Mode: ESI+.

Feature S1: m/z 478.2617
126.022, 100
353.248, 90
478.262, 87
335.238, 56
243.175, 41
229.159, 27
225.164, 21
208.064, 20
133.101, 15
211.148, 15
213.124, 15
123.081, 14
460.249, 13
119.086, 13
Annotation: C26H40NO5S+; most likely C26H43NO7S as [M+H-2H2O]+. No structure assigned. Likely class: Steroids and steroid derivatives. Elutes at 3.1 min.
Possible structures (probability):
- CC(CCC(=O)NCCS(=O)(=O)O)C1CCC2C3C=CC4CC(=O)CCC4(C)C3CC(O)C12C as [M+H-H2O]+ (in silico): 0.07
- CC(CCC(=O)NCCS(=O)(=O)O)C1CCC2=C3CCC4CC(=O)CCC4(C)C3C=CC21C as [M+H]+ (in silico): 0.04
- not listed: 0.89
Annotated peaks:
- 119.086 C9H11+
- 123.081 C8H11O+
- 126.022 C2H8NO3S+
- 133.101 C10H13+
- 208.064 C7H14NO4S+
- 211.148 C16H19+
- 225.164 C17H21+
- 229.159 C16H21O+
- 243.175 C17H23O+
- 335.238 C24H31O+
- 353.248 C24H33O2+
- 478.262 C26H40NO5S+ (precursor)

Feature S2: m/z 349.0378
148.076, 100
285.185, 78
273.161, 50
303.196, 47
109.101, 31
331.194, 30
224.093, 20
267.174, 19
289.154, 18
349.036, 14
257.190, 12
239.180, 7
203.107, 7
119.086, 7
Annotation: Ion formula probably C12H14KN4O4S+. Another ion of the same compound would help confirm this. Much of the strong signal is not assigned to this ion. Elutes at 3.1 min.

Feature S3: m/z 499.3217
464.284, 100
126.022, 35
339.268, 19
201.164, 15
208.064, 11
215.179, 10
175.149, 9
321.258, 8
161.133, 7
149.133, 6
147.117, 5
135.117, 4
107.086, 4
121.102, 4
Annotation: Ion formula probably C26H47N2O5S+. Likely class: Steroids and steroid derivatives. Elutes at 3.3 min.
Possible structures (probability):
- CC(CCC(=O)NCCS(=O)(=O)O)C1CCC2C3CC=C4CC(O)CCC4(C)C3CCC12C as [M+NH4]+: 0.09
- CC(CCC(=O)NCCS(=O)(=O)O)C1CCC2C3C(O)CC4CC=CCC4(C)C3CCC12C as [M+NH4]+ (in silico): 0.03
- CC(CCC(=O)NCCS(=O)(=O)O)C1CCC2C3C(O)CC4CC(N)CCC4(C)C3CCC12C as [M+H]+: 0.03
- not listed: 0.85
Annotated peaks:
- 126.022 C2H8NO3S+
- 135.117 C10H15+
- 147.117 C11H15+
- 149.133 C11H17+
- 161.133 C12H17+
- 175.149 C13H19+
- 201.164 C15H21+
- 208.064 C7H14NO4S+
- 215.179 C16H23+
- 339.268 C24H35O+
- 464.284 C26H42NO4S+

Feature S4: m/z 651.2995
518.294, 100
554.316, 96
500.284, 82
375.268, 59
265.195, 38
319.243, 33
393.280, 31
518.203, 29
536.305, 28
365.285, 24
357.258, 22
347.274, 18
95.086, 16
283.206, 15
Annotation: Low-mass fragments fit 95.086 C7H11+. Elutes at 3.3 min.

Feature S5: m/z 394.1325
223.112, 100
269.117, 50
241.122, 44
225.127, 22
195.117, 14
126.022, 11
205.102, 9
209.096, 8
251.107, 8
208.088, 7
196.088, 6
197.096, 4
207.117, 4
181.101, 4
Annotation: Tentative formulas, best first: C19H24NO6S+, score 0.84; C22H21ClN3O2+, score 0.14. If C19H24NO6S+: peaks explained: 269.117 C17H17O3+, 251.107 C17H15O2+, 241.122 C16H17O2+, 225.127 C16H17O+, 223.112 C16H15O+, 209.096 C15H13O+, 207.117 C16H15+, 205.102 C16H13+, 197.096 C14H13O+, 195.117 C15H15+, 126.022 C2H8NO3S+. Elutes at 3.3 min.

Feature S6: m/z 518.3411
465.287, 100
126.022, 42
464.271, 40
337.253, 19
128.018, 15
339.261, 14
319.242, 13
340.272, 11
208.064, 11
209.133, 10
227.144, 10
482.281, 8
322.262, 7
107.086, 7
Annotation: Ion formula probably C29H48N3O3S+. Much of the strong signal is not assigned to this ion. Elutes at 3.3 min.

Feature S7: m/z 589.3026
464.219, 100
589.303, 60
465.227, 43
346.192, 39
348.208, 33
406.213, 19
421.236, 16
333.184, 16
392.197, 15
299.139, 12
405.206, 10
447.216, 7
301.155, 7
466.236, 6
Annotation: C33H41N4O6+; most likely C33H40N4O6 as [M+H]+. No structure assigned. Likely class: Tetrapyrroles and derivatives. Elutes at 3.4 min.
Possible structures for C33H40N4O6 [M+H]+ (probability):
- CC=C1C(=CC2=NC(=Cc3[nH]c(CC4NC(=O)C(CC)=C4C)c(C)c3CCC(=O)O)C(CCC(=O)O)=C2C)NC(=O)C1C (in silico): 0.10
- not listed: 0.90
Annotated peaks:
- 299.139 C17H19N2O3+
- 301.155 C17H21N2O3+
- 346.192 C22H24N3O+
- 348.208 C22H26N3O+
- 392.197 C23H26N3O3+
- 405.206 C26H29O4+
- 406.213 C24H28N3O3+
- 447.216 C28H31O5+
- 464.219 C26H30N3O5+
- 465.227 C28H33O6+
- 589.303 C33H41N4O6+ (precursor)

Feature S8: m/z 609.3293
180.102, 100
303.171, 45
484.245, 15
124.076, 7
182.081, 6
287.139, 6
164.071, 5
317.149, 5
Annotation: C33H45N4O7+; most likely C33H44N4O7 as [M+H]+. No structure assigned. Likely class: Tetrapyrroles and derivatives. Elutes at 3.5 min.
Possible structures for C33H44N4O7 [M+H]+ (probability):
- CCC1=C(C)C(Cc2[nH]c(Cc3[nH]c(CC4NC(=O)C(C)=C4CCO)c(C)c3CCC(=O)O)c(CCC(=O)O)c2C)NC1=O: 0.30
- CC=C1C(=O)NC(Cc2[nH]c(Cc3[nH]c(=CC4NC(=O)C(C)C4CC)c(=CO)c3CCC(=O)O)c(CCC(=O)O)c2C)C1C: 0.04
- CCC1C(=O)NC(Cc2[nH]c(Cc3[nH]c(C=C4NC(=O)C(C)C4CC)c(C)c3CCC(=O)O)c(CCC(=O)O)c2C)C1=CO: 0.04
- not listed: 0.62
Annotated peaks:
- 124.076 C7H10NO+
- 164.071 C9H10NO2+
- 180.102 C10H14NO2+
- 182.081 C9H12NO3+
- 287.139 C16H19N2O3+
- 303.171 C17H23N2O3+
- 317.149 C17H21N2O4+
- 484.245 C26H34N3O6+

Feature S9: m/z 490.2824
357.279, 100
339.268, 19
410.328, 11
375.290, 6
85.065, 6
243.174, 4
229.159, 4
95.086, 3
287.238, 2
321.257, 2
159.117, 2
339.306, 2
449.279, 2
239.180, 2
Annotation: Ion formula probably C24H44NO7S+. Elutes at 3.7 min.

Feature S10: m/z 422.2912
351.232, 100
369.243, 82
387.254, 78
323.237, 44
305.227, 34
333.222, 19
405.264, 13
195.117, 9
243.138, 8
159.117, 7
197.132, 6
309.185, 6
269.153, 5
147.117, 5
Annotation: Tentatively 3a-7,12-diketo-cholanic-acid, CC(CCC(=O)O)C1CCC2C3C(=O)CC4CC(O)CCC4(C)C3CC(=O)C12C or a related isomer (C24H36O5, [M+NH4]+). Likely class: Steroids and steroid derivatives. Elutes at 3.7 min.
Possible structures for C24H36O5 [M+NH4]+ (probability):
- 3a-7,12-diketo-cholanic-acid, CC(CCC(=O)O)C1CCC2C3C(=O)CC4CC(O)CCC4(C)C3CC(=O)C12C: 0.46
- not listed: 0.54
Annotated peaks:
- 147.117 C11H15+
- 159.117 C12H15+
- 195.117 C15H15+
- 197.132 C15H17+
- 305.227 C23H29+
- 309.185 C21H25O2+
- 323.237 C23H31O+
- 333.222 C24H29O+
- 351.232 C24H31O2+
- 369.243 C24H33O3+
- 387.254 C24H35O4+
- 405.264 C24H37O5+

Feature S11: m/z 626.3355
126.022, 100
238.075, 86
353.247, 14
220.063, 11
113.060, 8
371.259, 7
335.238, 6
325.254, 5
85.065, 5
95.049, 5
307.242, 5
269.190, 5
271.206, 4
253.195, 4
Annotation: Low-mass fragments fit 113.060 C6H9O2+, 85.065 C5H9O+. Elutes at 3.8 min.

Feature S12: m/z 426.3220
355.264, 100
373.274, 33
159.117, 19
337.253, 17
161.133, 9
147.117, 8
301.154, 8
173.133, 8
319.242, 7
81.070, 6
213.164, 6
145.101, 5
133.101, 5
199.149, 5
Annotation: [M+NH4]+ of C24H40O5, probably Muricholic acid, CC(CCC(=O)O)C1CCC2C3C(O)C(O)C4CC(O)CCC4(C)C3CCC12C. Likely class: Steroids and steroid derivatives. Elutes at 3.8 min.
Possible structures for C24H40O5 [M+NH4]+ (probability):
- Muricholic acid, CC(CCC(=O)O)C1CCC2C3C(O)C(O)C4CC(O)CCC4(C)C3CCC12C: 0.73
- CC(CCC(=O)O)C1CCC2C3C(O)CC4CC(O)CCC4(C)C3C(O)CC12C: 0.05
- not listed: 0.22
Annotated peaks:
- 81.070 C6H9+
- 133.101 C10H13+
- 145.101 C11H13+
- 147.117 C11H15+
- 159.117 C12H15+
- 161.133 C12H17+
- 173.133 C13H17+
- 199.149 C15H19+
- 213.164 C16H21+
- 337.253 C24H33O+
- 355.264 C24H35O2+
- 373.274 C24H37O3+

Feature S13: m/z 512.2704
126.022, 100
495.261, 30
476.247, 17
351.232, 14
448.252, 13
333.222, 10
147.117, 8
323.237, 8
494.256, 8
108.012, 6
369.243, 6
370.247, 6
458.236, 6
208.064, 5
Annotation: C26H42NO7S+; most likely C26H41NO7S as [M+H]+. No structure assigned. Likely class: Steroids and steroid derivatives. Elutes at 3.9 min.
Annotated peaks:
- 108.012 C2H6NO2S+
- 126.022 C2H8NO3S+
- 147.117 C11H15+
- 208.064 C7H14NO4S+
- 323.237 C23H31O+
- 333.222 C24H29O+
- 351.232 C24H31O2+
- 369.243 C24H33O3+
- 448.252 C25H38NO4S+
- 458.236 C26H36NO4S+
- 476.247 C26H38NO5S+
- 494.256 C26H40NO6S+

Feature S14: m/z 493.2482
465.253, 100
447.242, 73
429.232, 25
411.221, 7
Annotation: Losses from the precursor: CO to 465.253, CH2O2 to 447.242, CH2O2 + H2O to 429.232. Tentative formulas, best first: C32H33N2O3+, score 0.57; C24H37N4O5S+, score 0.10. The first would be C32H32N2O3 as [M+H]+. If C32H33N2O3+: peaks explained: 465.253 C31H33N2O2+, 447.242 C31H31N2O+, 429.232 C31H29N2+. Elutes at 3.9 min.

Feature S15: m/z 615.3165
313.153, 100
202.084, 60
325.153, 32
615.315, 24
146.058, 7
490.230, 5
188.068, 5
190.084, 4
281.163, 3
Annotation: [M+Na]+ of C33H44N4O6, probably Urobilinogen, CCC1=C(C)C(Cc2[nH]c(Cc3[nH]c(CC4NC(=O)C(C)=C4CC)c(C)c3CCC(=O)O)c(CCC(=O)O)c2C)NC1=O. Likely class: Tetrapyrroles and derivatives. Elutes at 4.6 min.
Possible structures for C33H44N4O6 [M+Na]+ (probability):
- Urobilinogen, CCC1=C(C)C(Cc2[nH]c(Cc3[nH]c(CC4NC(=O)C(C)=C4CC)c(C)c3CCC(=O)O)c(CCC(=O)O)c2C)NC1=O: 0.74
- CCC1=C(C)C(Cc2[nH]c(Cc3[nH]c(CC4NC(=O)C(CC)=C4C)c(C)c3CCC(=O)O)c(CCC(=O)O)c2C)NC1=O: 0.08
- not listed: 0.18
Annotated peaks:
- 146.058 C7H9NNaO+
- 188.068 C9H11NNaO2+
- 202.084 C10H13NNaO2+
- 313.153 C16H22N2NaO3+
- 490.230 C26H33N3NaO5+
- 615.315 C33H44N4NaO6+ (precursor)

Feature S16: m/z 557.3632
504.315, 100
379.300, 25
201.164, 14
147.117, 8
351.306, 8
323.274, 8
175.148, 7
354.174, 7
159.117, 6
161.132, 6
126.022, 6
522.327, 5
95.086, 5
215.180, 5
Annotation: C29H53N2O6S+; most likely C29H49NO6S as [M+NH4]+. No structure assigned. Likely class: Steroids and steroid derivatives. Elutes at 4.9 min.
Annotated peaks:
- 95.086 C7H11+
- 126.022 C2H8NO3S+
- 147.117 C11H15+
- 159.117 C12H15+
- 161.132 C12H17+
- 175.148 C13H19+
- 201.164 C15H21+
- 215.180 C16H23+
- 351.306 C26H39+
- 354.174 C18H28NO4S+
- 504.315 C29H46NO4S+
- 522.327 C29H48NO5S+

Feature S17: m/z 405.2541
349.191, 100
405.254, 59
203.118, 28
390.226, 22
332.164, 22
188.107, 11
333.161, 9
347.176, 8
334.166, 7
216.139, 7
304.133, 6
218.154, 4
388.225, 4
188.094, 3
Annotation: Ion formula probably C26H33N2O2+. Elutes at 7.0 min.
Possible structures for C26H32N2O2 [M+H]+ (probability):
- CCOc1ccc2c(c1)C(C)=CC(C)(C)N2c1cc(O)cc2c1NC(C)(C)C=C2C: 0.17
- not listed: 0.83
Annotated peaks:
- 188.107 C12H14NO+
- 203.118 C12H15N2O+
- 216.139 C14H18NO+
- 218.154 C14H20NO+
- 304.133 C20H18NO2+
- 332.164 C22H22NO2+
- 333.161 C21H21N2O2+
- 347.176 C22H23N2O2+
- 349.191 C22H25N2O2+
- 405.254 C26H33N2O2+ (precursor)

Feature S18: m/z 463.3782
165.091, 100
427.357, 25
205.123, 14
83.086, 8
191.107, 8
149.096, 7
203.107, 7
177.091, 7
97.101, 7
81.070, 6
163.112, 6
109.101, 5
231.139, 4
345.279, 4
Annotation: Tentatively Cc1c(C)c2c(c(C)c1O)CCC(C)(CCCC(C)CCCC(C)(O)CCCC(C)(C)O)O2 or a related isomer (C29H50O4, [M+H]+). Likely class: Prenol lipids. Elutes at 7.6 min.
Possible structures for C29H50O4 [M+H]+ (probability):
- Cc1c(C)c2c(c(C)c1O)CCC(C)(CCCC(C)CCCC(C)(O)CCCC(C)(C)O)O2: 0.15
- Cc1c(C)c2c(c(C)c1O)CCC(C)(CCCC(C)CC(O)CC(C)CCCC(C)(C)O)O2: 0.05
- not listed: 0.80
Annotated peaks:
- 81.070 C6H9+
- 83.086 C6H11+
- 97.101 C7H13+
- 109.101 C8H13+
- 149.096 C10H13O+
- 163.112 C11H15O+
- 165.091 C10H13O2+
- 177.091 C11H13O2+
- 191.107 C12H15O2+
- 203.107 C13H15O2+
- 205.123 C13H17O2+
- 231.139 C15H19O2+
- 427.357 C29H47O2+

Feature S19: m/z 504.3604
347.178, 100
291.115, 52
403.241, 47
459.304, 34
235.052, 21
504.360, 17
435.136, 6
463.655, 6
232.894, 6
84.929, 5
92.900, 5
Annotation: Tentatively bis(2,4-ditert-butylphenyl) ethyl phosphite, CCOP(Oc1ccc(C(C)(C)C)cc1C(C)(C)C)Oc1ccc(C(C)(C)C)cc1C(C)(C)C (C30H47O3P, [M+NH4]+). Elutes at 7.9 min.
Possible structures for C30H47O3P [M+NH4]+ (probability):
- bis(2,4-ditert-butylphenyl) ethyl phosphite, CCOP(Oc1ccc(C(C)(C)C)cc1C(C)(C)C)Oc1ccc(C(C)(C)C)cc1C(C)(C)C: 0.63
- not listed: 0.37
Annotated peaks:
- 235.052 C12H12O3P+
- 291.115 C16H20O3P+
- 347.178 C20H28O3P+
- 403.241 C24H36O3P+
- 459.304 C28H44O3P+
- 504.360 C30H51NO3P+ (precursor)

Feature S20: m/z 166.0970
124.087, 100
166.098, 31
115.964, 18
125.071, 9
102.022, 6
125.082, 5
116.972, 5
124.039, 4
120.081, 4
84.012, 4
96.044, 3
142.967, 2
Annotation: C8H12N3O+; most likely C8H11N3O as [M+H]+. No structure assigned. Elutes at 8.4 min.
Annotated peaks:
- 124.087 C6H10N3+
- 125.071 C6H9N2O+
- 166.098 C8H12N3O+ (precursor)

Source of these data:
Species: Mus musculus
Instrument: Q Exactive
Study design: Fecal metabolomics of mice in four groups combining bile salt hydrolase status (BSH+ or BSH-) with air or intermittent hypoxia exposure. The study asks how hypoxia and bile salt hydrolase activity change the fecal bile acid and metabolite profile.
Run details: material: feces
Study: IHCair BSH mouse fecal QE
Tags: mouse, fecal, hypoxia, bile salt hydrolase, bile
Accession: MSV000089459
